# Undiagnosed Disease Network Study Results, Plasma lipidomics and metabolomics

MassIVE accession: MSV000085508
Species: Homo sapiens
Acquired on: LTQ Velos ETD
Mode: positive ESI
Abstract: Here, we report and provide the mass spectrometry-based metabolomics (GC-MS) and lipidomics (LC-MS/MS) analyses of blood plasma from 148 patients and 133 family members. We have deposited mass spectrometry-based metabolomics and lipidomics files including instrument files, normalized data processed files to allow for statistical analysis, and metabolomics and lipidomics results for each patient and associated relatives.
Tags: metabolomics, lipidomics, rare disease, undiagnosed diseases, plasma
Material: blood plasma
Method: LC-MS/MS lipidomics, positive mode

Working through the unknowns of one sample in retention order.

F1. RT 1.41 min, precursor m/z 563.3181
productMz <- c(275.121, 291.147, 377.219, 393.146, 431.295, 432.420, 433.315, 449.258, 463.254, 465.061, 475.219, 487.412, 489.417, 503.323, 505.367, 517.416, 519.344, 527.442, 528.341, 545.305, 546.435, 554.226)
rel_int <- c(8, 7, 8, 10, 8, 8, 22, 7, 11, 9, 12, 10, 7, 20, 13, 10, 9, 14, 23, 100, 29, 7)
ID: Ranked ion formulas (unconfirmed): C26H47N2O11+, score 0.21.

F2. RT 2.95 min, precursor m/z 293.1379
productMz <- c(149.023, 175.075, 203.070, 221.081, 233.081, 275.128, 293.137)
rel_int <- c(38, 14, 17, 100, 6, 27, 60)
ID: Best ion formula, uncertain: C16H21O5+. The call may need more than this one scan.
Peak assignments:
  149.023: C8H5O3+ (C8H16O2 lost)
  175.075: C11H11O2+ (C5H10O3 lost)
  203.070: C12H11O3+ (C4H10O2 lost)
  221.081: C12H13O4+ (C4H8O lost)
  233.081: C13H13O4+ (C3H8O lost)
  275.128: C16H19O4+ (H2O lost)
  293.137: C16H21O5+ precursor

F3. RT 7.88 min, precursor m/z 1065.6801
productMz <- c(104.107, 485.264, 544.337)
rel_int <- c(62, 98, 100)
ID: The ion is C52H104N2NaO14P2+. Class: Glycerophospholipids.
Peak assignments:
  104.107: C5H14NO+

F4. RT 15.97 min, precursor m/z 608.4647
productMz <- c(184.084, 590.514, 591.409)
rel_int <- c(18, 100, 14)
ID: The ion is C32H67NO7P+. This scan alone may not settle the call. Some main peaks are unassigned, so the spectrum may be mixed.

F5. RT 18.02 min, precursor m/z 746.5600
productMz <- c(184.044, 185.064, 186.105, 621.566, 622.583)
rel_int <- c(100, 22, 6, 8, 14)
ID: Ranked ion formulas (unconfirmed): C41H82NO6P2+, score 0.67.

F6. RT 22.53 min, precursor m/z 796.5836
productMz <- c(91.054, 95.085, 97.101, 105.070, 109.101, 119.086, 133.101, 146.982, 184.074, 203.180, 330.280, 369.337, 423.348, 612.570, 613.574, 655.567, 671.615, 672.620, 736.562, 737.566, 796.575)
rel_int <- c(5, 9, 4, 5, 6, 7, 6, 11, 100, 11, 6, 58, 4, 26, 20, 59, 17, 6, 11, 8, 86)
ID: Mass differences fit C2H4O2 to 736.562, C2H8NO4P to 655.567. Low-mass fragments fit 133.101 C10H13+, 119.086 C9H11+, 109.101 C8H13+, 95.085 C7H11+, 91.054 C7H7+.

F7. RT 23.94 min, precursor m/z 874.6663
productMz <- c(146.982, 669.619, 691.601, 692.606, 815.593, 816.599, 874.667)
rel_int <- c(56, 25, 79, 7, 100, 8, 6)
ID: Likely the lipid PC O-42:4 (C50H94NO7P, [M+Na]+). Another ion of the same compound would help confirm this.
Peak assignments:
  146.982: C2H5NaO4P+
  669.619: C45H81O3+
  815.593: C47H85NaO7P+ (C3H9N lost)
  874.667: C50H94NNaO7P+ precursor

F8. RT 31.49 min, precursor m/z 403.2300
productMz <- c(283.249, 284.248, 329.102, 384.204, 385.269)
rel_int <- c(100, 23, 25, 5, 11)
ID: Best ion formula, uncertain: C20H35O8+. This scan alone may not settle the call.
